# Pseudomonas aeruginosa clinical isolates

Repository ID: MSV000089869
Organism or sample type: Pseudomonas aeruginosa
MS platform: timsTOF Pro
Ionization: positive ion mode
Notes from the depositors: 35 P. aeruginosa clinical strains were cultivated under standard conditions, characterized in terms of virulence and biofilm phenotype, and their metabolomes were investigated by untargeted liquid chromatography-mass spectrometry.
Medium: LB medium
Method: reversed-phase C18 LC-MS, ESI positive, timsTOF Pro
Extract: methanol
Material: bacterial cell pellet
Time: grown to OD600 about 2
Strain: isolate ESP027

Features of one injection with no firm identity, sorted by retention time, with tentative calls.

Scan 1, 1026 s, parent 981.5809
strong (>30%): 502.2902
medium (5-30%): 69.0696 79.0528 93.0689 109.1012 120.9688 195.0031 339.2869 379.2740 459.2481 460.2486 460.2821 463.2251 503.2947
Small ions: 109.1012 C8H13+, 69.0696 C5H9+. No confident formula. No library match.

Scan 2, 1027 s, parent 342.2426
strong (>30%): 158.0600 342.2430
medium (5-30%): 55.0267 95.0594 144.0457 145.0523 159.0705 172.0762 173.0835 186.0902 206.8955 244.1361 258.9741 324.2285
Ion formula C22H32NO2+; adduct and structure open.

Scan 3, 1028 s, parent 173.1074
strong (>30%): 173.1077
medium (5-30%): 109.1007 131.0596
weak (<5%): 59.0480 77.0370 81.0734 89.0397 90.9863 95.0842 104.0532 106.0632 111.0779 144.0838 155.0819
Best ion formula, uncertain: C11H13N2+.

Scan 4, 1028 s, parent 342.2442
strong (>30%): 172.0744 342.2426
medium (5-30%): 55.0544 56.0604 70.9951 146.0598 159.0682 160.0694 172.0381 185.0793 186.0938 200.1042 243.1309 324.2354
Ion formula C22H32NO2+; adduct and structure open. A better scan would help confirm this.

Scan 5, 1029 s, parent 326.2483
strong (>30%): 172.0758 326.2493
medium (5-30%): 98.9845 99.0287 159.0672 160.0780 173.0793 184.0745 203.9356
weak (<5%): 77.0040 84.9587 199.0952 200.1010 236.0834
Ion C22H32NO+, likely [M+H]+ of C22H31NO; structure open. A better scan would help confirm this. Estimated probability 0.80.
Assigned peaks: 159.0672 C10H9NO+•; 172.0758 C11H10NO+; 326.2493 C22H32NO+ precursor
Chance of each structure for C22H31NO [M+H]+: 2-[(Z)-dodec-7-enyl]-1-methylquinolin-4-one, CCCCC=CCCCCCCc1cc(=O)c2ccccc2n1C: 6%; 2-[(Z)-dodec-5-enyl]-1-methylquinolin-4-one, CCCCCCC=CCCCCc1cc(=O)c2ccccc2n1C: 4%; none of these: 90%

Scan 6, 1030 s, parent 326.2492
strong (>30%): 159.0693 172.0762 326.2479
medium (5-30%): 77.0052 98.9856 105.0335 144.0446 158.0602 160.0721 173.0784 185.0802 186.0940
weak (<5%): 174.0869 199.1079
Ion C22H32NO+, likely [M+H]+ of C22H31NO; structure open. A better scan would help confirm this. Estimated probability 0.79.
Assigned peaks: 105.0335 C7H5O+; 144.0446 C9H6NO+; 158.0602 C10H8NO+; 172.0762 C11H10NO+; 326.2479 C22H32NO+ precursor
Chance of each structure for C22H31NO [M+H]+: 2-[(Z)-dodec-7-enyl]-1-methylquinolin-4-one, CCCCC=CCCCCCCc1cc(=O)c2ccccc2n1C: 6%; 2-[(Z)-dodec-5-enyl]-1-methylquinolin-4-one, CCCCCCC=CCCCCc1cc(=O)c2ccccc2n1C: 4%; none of these: 90%

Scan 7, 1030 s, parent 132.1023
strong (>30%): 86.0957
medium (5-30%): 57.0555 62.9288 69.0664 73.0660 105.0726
Likely Isoleucine, CCC(C)C(N)C(=O)O or a close isomer (C6H13NO2, [M+H]+). A better scan would help confirm this. Estimated probability 0.73.
Assigned peaks: 86.0957 C5H12N+ (CH2O2 lost)
Chance of each structure for C6H13NO2 [M+H]+: Isoleucine, CCC(C)C(N)C(=O)O: 73%; none of these: 27%

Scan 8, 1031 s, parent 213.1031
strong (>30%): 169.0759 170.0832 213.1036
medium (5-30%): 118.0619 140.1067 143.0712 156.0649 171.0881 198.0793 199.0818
[M+H]+ of C13H12N2O; a weak lead is Harmine, COc1ccc2c(c1)[nH]c1c(C)nccc12 or something close to it. A better scan would help confirm this. Estimated probability 0.55.
Assigned peaks: 169.0759 C11H9N2+ (C2H4O lost); 170.0832 C11H10N2+•; 198.0793 C12H10N2O+•; 213.1036 C13H13N2O+ precursor
Chance of each structure for C13H12N2O [M+H]+: Harmine, COc1ccc2c(c1)[nH]c1c(C)nccc12: 35%; 6-Methoxyharman, COc1ccc2[nH]c3c(C)nccc3c2c1: 15%; 7-methoxy-1-methyl-2H-pyrido[3,4-b]indole, COc1ccc2c3cc[nH]c(C)c-3nc2c1: 11%; 7-methoxy-1-methyl-5H-pyrido[4,3-b]indole, COc1ccc2c(c1)[nH]c1ccnc(C)c12: 3%; none of these: 36%
